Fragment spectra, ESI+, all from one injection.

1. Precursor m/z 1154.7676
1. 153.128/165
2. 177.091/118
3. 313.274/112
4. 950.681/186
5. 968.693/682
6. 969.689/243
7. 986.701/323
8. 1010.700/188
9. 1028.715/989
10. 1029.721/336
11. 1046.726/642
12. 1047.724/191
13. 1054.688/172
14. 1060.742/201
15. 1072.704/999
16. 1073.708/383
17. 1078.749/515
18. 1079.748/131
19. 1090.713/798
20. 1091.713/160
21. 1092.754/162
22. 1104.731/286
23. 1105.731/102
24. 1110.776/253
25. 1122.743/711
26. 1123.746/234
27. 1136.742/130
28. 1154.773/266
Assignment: Neutral losses: CH4O to 1122.743, CO2 to 1110.776. Low-mass fragments fit 153.128 C10H17O+. Formula: undetermined. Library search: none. Retention time: 427 s.

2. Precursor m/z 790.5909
1. 101.096/36
2. 113.060/10
3. 115.075/227 [C6H11O2+]
4. 117.091/999 [C6H13O2+]
5. 118.094/34
6. 123.042/12
7. 123.080/22
8. 135.117/11
9. 157.123/42 [C9H17O2+]
10. 158.118/33
11. 159.138/21
12. 173.118/11
13. 175.133/394 [C9H19O3+]
14. 176.136/22
15. 233.175/114 [C12H25O4+]
16. 251.186/10
17. 291.217/15
18. 292.154/22
Assignment: Likely CC(O)COC(C)COC(C)COC(C)COC(C)COC(C)COC(C)COC(C)COC(C)COC(C)COC(C)COC(C)COC(C)CO (C39H80O14, [M+NH4]+). Class: Organooxygen compounds. Retention time: 428 s.
Ranked candidates for C39H80O14 [M+NH4]+: CC(O)COC(C)COC(C)COC(C)COC(C)COC(C)COC(C)COC(C)COC(C)COC(C)COC(C)COC(C)COC(C)CO 75%; none of these 25%

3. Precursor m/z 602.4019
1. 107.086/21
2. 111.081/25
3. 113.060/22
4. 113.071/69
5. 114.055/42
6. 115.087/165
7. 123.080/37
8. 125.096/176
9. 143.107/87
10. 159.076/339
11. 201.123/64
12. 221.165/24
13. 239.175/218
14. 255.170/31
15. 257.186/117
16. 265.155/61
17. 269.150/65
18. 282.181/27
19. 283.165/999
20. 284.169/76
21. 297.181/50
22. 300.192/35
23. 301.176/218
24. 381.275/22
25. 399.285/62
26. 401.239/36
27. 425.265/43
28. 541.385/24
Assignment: Low-mass fragments fit 159.076 C6H11N2O3+, 143.107 C8H15O2+, 125.096 C8H13O+, 115.087 C5H11N2O+, 113.071 C5H9N2O+. Ranked ion formulas (unconfirmed): C30H56N3O9+ 0.11. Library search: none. Retention time: 429 s.

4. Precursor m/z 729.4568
1. 105.070/101 [C8H9+]
2. 107.086/173 [C8H11+]
3. 109.065/69 [C7H9O+]
4. 119.086/129 [C9H11+]
5. 121.101/279 [C9H13+]
6. 123.081/154 [C8H11O+]
7. 125.096/138 [C8H13O+]
8. 131.086/133 [C10H11+]
9. 133.101/90 [C10H13+]
10. 135.080/73 [C9H11O+]
11. 135.117/95 [C10H15+]
12. 149.096/307 [C10H13O+]
13. 153.127/733 [C10H17O+]
14. 159.081/226 [C11H11O+]
15. 159.117/65 [C12H15+]
16. 161.133/227 [C12H17+]
17. 165.128/71 [C11H17O+]
18. 177.091/999 [C11H13O2+]
19. 177.127/291 [C12H17O+]
20. 178.094/72
21. 189.127/80 [C13H17O+]
22. 195.102/533 [C11H15O3+]
23. 221.154/89 [C14H21O2+]
24. 285.185/103 [C19H25O2+]
25. 303.195/155 [C19H27O3+]
26. 329.211/66 [C21H29O3+]
27. 372.338/65
28. 497.290/139 [C30H41O6+]
Assignment: Likely formula C42H64O10 ([M+H]+, ion C42H65O10+). Retention time: 430 s.
Ranked candidates for C42H64O10 [M+H]+: CCC(C=CC(=O)C(C)C(O)C(C)C1OC(=O)C=CC=CC(C)C(C(C)C(O)C(C)C(=O)C=CC(CC)C(C)O)OC(=O)C=CC=CC1C)C(C)O 48%; none of these 52%

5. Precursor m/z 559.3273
1. 105.070/113 [C8H9+]
2. 107.049/27
3. 107.086/184 [C8H11+]
4. 109.065/45 [C7H9O+]
5. 111.080/28
6. 119.086/42 [C9H11+]
7. 121.065/69 [C8H9O+]
8. 121.101/439 [C9H13+]
9. 123.080/72 [C8H11O+]
10. 127.112/29
11. 131.086/180 [C10H11+]
12. 133.065/48 [C9H9O+]
13. 133.101/53 [C10H13+]
14. 135.081/49 [C9H11O+]
15. 135.117/26
16. 137.060/40
17. 149.096/454 [C10H13O+]
18. 151.075/40
19. 153.128/51 [C10H17O+]
20. 159.081/182 [C11H11O+]
21. 161.133/54 [C12H17+]
22. 177.091/999 [C11H13O2+]
23. 177.127/133 [C12H17O+]
24. 178.094/59
25. 195.102/88 [C11H15O3+]
26. 221.154/39
27. 427.319/163
28. 497.290/43 [C30H41O6+ (loss of C2H6O2)]
Assignment: Best ion formula, uncertain: C32H47O8+. This ion alone may not settle the call. Retention time: 428 s.

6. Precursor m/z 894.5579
1. 105.070/22
2. 107.086/41 [C8H11+]
3. 121.101/72 [C9H13+]
4. 123.080/27
5. 125.096/25
6. 131.086/34
7. 133.101/21
8. 135.080/16
9. 135.117/25
10. 149.096/126 [C10H13O+]
11. 151.075/21
12. 153.127/999 [C10H17O+]
13. 154.131/45
14. 159.081/65 [C11H11O+]
15. 161.133/42 [C12H17+]
16. 177.091/651 [C11H13O2+]
17. 177.127/38
18. 178.094/34
19. 195.102/214 [C11H15O3+]
20. 221.154/24
21. 285.185/39
22. 303.196/32
23. 321.206/44 [C19H29O4+]
24. 329.211/100 [C21H29O3+]
25. 389.196/111 [C22H29O6+]
26. 497.290/294 [C30H41O6+]
27. 498.293/45
28. 523.305/28
Assignment: [M+NH4]+ of C48H76O14; a weak lead is CCC(C=CC(=O)C(C)C(O)C(C)C1OC(=O)C=CC=CC(C)C(C(C)C(O)C(C)C2(O)CC(OC3CC(O)C(O)C(C)O3)C(CC)C(C)O2)OC(=O)C=CC=CC1C)C(C)O or something close to it. Retention time: 429 s.
Ranked candidates for C48H76O14 [M+NH4]+: CCC(C=CC(=O)C(C)C(O)C(C)C1OC(=O)C=CC=CC(C)C(C(C)C(O)C(C)C2(O)CC(OC3CC(O)C(O)C(C)O3)C(CC)C(C)O2)OC(=O)C=CC=CC1C)C(C)O 29%; none of these 71%

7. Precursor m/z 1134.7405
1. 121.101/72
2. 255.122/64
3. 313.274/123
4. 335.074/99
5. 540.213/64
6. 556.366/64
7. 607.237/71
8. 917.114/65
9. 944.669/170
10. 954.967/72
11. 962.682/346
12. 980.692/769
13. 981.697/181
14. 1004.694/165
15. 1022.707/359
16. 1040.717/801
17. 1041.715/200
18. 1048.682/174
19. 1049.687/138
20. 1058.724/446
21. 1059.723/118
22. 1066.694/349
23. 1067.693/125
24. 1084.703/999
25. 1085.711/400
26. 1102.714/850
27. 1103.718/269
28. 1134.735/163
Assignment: Neutral losses: CH4O to 1102.714. Low-mass fragments fit 121.101 C9H13+. Formula: undetermined. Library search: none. Retention time: 430 s.

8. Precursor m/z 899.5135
1. 123.080/13
2. 153.127/11
3. 323.183/43 [C16H28NaO5+]
4. 341.194/13
5. 411.178/628 [C22H28NaO6+]
6. 412.181/67
7. 452.205/34
8. 519.272/12
9. 537.283/14
10. 581.309/999
11. 582.312/186
12. 729.382/122
13. 730.385/23
14. 899.513/362 [C48H76NaO14+ (precursor)]
Assignment: Tentatively CCC(C=CC(=O)C(C)C(O)C(C)C1OC(=O)C=CC=CC(C)C(C(C)C(O)C(C)C2(O)CC(OC3CC(O)C(O)C(C)O3)C(CC)C(C)O2)OC(=O)C=CC=CC1C)C(C)O (C48H76O14, [M+Na]+). Class: Macrolides and analogues. Retention time: 428 s.
Ranked candidates for C48H76O14 [M+Na]+: CCC(C=CC(=O)C(C)C(O)C(C)C1OC(=O)C=CC=CC(C)C(C(C)C(O)C(C)C2(O)CC(OC3CC(O)C(O)C(C)O3)C(CC)C(C)O2)OC(=O)C=CC=CC1C)C(C)O 50%; none of these 50%

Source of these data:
Species: Streptomyces sp.
Instrument: Q Exactive
Method: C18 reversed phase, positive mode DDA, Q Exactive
Time: 14 days
Material: culture extract
Medium: ISP-2 agar
Extract: methanol
Study: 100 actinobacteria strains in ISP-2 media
Keywords: Streptomyces, Natural Products, Actinobacteria
